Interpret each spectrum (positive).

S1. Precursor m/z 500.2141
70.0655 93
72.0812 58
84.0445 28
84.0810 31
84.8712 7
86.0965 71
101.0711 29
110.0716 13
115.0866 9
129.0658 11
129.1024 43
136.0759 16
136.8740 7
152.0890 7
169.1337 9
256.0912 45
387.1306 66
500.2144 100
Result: Ion C19H35N5NaO7S+, likely [M+Na]+ of C19H35N5O7S; structure open. Another ion of the same compound would help confirm this. Retention 2.2 min.

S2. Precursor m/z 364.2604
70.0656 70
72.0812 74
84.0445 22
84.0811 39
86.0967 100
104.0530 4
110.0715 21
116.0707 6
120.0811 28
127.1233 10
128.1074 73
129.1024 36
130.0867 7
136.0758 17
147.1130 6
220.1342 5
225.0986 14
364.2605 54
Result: Tentative composition C20H34N3O3+. Retention 2.5 min.

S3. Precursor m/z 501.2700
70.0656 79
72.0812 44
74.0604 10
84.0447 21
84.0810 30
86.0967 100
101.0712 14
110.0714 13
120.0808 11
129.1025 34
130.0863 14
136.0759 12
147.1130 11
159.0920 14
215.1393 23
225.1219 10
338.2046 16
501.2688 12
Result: Tentative composition C26H37N4O6+. Another ion of the same compound would help confirm this. Retention 2.7 min.

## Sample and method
Organism or sample type: Mus musculus
MS platform: Q Exactive
Preparation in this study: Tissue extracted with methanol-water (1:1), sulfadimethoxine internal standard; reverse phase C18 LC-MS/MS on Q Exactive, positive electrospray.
Run details: material: stomach; extract: methanol-water (1:1); method: reverse phase C18, positive ESI, Q Exactive
Project: ABX 3D Mouse Plates 1-16
Accession: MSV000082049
